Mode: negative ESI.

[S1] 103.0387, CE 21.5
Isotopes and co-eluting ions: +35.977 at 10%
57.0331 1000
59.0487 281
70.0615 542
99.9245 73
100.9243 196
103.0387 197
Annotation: Precursor loses CO2 to 59.0487, CH2O2 to 57.0331. No confident formula. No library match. Retention time: 25.5 min.

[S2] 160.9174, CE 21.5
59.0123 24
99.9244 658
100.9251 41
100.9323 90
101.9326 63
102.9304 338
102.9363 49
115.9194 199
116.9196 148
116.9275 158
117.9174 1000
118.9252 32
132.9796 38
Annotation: Likely inorganic or metal-containing ion. (p = 0.80) The spectrum may be mixed. Retention time: 25.5 min.

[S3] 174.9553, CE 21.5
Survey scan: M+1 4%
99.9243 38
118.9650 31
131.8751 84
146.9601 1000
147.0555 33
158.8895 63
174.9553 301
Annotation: Likely inorganic or metal-containing ion. A better scan would help confirm this. (p = 0.78). Retention time: 25.6 min.

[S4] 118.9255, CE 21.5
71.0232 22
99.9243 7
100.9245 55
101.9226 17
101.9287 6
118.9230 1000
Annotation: Likely inorganic or metal-containing ion. (p = 0.80). Retention time: 25.5 min.

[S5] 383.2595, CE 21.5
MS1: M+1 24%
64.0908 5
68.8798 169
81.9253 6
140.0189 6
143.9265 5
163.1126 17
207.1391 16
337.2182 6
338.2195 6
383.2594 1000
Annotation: Composition C25H35O3-; not identified further. A better scan would help confirm this. Retention time: 25.5 min.

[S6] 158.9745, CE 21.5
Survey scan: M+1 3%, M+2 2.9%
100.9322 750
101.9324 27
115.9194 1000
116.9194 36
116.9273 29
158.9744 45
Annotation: Likely inorganic or metal-containing ion. (p = 0.80). Retention time: 25.6 min.

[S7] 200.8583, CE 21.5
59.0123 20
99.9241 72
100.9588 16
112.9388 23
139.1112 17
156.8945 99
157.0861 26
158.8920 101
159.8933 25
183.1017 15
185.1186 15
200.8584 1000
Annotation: Likely inorganic or metal-containing ion. (p = 0.80). Retention time: 25.5 min.

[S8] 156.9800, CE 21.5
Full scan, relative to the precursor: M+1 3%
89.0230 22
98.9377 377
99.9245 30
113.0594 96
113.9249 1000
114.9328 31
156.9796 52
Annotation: Likely inorganic or metal-containing ion. (p = 0.80). Retention time: 25.6 min.

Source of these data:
Organism or sample type: Solanum lycopersicum
Instrument: Thermo Q Exactive Plus Orbitrap
Study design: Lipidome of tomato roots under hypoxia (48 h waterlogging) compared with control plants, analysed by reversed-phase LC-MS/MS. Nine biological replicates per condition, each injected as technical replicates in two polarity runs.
Sample metadata: strain: Moneymaker; material: roots; treatment: hypoxia (48 h waterlogging); extract: isopropanol/chloroform/methanol lipid extraction; method: C30 reversed phase, negative mode
Study: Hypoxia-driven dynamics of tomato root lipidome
